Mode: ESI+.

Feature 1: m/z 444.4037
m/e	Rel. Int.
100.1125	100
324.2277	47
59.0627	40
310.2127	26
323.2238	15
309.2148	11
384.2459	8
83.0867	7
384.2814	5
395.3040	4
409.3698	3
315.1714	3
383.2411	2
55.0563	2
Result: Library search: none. No formula scored well. Low-mass fragments fit 100.1125 C6H14N+, 83.0867 C6H11+. Eluted at 3.2 min.

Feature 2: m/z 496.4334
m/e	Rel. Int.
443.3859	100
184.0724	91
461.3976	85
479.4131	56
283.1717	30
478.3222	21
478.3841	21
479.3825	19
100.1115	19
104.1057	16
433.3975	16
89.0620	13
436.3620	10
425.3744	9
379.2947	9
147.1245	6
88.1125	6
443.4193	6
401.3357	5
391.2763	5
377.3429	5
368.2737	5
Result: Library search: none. No formula scored well. Mass differences fit H2O + NH3 to 461.3976. Low-mass fragments fit 147.1245 C5H15N4O+, 100.1115 C6H14N+, 88.1125 C5H14N+. Eluted at 3.2 min.

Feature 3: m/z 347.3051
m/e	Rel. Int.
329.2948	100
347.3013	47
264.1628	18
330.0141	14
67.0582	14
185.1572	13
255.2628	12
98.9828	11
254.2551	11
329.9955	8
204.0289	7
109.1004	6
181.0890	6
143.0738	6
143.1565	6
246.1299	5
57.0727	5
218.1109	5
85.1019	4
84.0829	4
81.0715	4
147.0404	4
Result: Tentative composition C22H39N2O+. Confidence 0.53. Eluted at 3.2 min.
Annotated peaks: 85.1019 = C6H13+; 109.1004 = C8H13+; 329.2948 = C22H37N2+ loss of H2O

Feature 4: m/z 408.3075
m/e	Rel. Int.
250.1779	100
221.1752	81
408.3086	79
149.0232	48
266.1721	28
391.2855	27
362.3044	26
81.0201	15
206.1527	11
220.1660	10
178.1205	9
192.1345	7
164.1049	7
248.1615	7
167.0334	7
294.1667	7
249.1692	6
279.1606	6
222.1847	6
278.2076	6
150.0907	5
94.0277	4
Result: Tentative composition C24H42NO4+. A better scan would help confirm this. Confidence 0.64. Eluted at 3.2 min.
Annotated peaks: 149.0232 = C8H5O3+; 150.0907 = C9H12NO+; 167.0334 = C8H7O4+; 221.1752 = C11H25O4+; 222.1847 = C14H24NO+; 279.1606 = C16H23O4+; 362.3044 = C23H40NO2+ loss of CH2O2; 391.2855 = C24H39O4+ loss of NH3; 408.3086 = C24H42NO4+ precursor

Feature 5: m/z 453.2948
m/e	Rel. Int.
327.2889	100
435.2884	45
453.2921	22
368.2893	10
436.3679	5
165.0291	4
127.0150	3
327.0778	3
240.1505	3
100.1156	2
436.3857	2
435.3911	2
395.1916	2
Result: Tentative composition C22H46O7P+. A better scan would help confirm this. Confidence 0.71. Eluted at 3.2 min.
Annotated peaks: 327.2889 = C20H39O3+; 435.2884 = C22H44O6P+ loss of H2O

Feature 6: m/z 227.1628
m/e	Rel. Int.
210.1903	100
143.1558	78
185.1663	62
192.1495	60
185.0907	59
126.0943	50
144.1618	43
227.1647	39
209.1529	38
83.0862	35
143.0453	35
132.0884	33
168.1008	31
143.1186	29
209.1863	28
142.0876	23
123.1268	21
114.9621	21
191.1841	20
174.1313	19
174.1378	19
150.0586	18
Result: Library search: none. No formula scored well. Mass differences fit H2O to 209.1529. Eluted at 3.2 min.

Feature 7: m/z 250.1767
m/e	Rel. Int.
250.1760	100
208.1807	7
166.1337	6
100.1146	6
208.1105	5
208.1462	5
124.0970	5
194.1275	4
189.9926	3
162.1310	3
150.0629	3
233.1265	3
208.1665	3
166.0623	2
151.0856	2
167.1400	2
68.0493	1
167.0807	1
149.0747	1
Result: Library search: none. No formula scored well. Mass differences fit C2H2O to 208.1665. Low-mass fragments fit 68.0493 C4H6N+. Eluted at 3.2 min.

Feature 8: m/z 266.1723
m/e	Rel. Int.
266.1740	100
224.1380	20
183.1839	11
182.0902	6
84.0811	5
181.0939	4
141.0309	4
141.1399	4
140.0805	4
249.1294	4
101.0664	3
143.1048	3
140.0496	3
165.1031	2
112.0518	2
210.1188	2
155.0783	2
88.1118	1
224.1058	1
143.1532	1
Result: The ion is C13H25NNaO3+. This ion alone may not settle the call. Eluted at 3.2 min.

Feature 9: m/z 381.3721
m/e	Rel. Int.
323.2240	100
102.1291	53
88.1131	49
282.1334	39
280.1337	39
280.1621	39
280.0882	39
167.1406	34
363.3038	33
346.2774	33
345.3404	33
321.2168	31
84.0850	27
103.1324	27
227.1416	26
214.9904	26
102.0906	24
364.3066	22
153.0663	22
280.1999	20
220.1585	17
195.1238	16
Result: Tentative composition C25H49O2+. A better scan would help confirm this. Eluted at 3.2 min.

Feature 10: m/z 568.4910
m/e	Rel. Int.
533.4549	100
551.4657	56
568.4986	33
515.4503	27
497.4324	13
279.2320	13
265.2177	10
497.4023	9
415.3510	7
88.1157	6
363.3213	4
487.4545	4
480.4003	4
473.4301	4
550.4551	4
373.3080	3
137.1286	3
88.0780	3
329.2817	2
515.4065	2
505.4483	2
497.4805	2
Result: Tentative composition C34H66NO5+. A better scan would help confirm this. Confidence 0.74. Eluted at 3.3 min.
Annotated peaks: 265.2177 = C17H29O2+; 279.2320 = C18H31O2+; 487.4545 = C33H59O2+ loss of CH7NO3; 533.4549 = C34H61O4+ loss of H2O + NH3; 551.4657 = C34H63O5+ loss of NH3; 568.4986 = C34H66NO5+ precursor

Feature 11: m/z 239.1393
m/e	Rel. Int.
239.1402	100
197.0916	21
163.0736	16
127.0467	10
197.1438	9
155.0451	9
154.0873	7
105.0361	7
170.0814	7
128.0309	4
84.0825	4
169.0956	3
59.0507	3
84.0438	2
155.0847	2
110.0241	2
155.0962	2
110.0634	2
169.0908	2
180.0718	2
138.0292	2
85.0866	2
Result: Tentative composition C12H19N2O3+. The call may need more than this one scan. Eluted at 3.3 min.

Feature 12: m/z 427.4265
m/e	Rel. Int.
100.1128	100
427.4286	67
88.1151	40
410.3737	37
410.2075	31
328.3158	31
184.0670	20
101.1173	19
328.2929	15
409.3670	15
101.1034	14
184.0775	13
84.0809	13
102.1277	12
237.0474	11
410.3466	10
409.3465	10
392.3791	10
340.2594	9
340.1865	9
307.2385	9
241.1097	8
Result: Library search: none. No formula scored well. Low-mass fragments fit 102.1277 C6H16N+, 100.1128 C6H14N+, 84.0809 C5H10N+. Eluted at 3.3 min.

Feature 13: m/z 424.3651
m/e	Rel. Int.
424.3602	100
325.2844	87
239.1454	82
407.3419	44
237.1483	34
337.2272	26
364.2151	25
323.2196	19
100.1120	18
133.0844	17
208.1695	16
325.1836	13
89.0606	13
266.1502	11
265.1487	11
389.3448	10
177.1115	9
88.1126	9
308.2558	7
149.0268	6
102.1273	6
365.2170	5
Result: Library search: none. No formula scored well. Low-mass fragments fit 102.1273 C6H16N+, 100.1120 C6H14N+, 89.0606 C4H9O2+, 88.1126 C5H14N+. Eluted at 3.3 min.

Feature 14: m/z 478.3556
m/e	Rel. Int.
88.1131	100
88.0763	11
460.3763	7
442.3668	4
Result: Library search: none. Tentative formulas, best first: C25H52NO5S+ (73% of fragment height). Low-mass fragments fit 88.1131 C5H14N+, 88.0763 C4H10NO+. Eluted at 3.3 min.

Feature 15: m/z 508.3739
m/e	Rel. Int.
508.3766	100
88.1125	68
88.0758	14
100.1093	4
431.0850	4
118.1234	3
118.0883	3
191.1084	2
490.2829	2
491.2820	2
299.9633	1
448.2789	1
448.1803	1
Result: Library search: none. Tentative formulas, best first: C26H55NO6P+ (50% of fragment height). Low-mass fragments fit 118.1234 C6H16NO+, 88.1125 C5H14N+, 88.0758 C4H10NO+. Eluted at 3.3 min.

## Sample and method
This injection: run type: pooled QC; method: reversed-phase LC-MS, positive mode, QTOF
Study: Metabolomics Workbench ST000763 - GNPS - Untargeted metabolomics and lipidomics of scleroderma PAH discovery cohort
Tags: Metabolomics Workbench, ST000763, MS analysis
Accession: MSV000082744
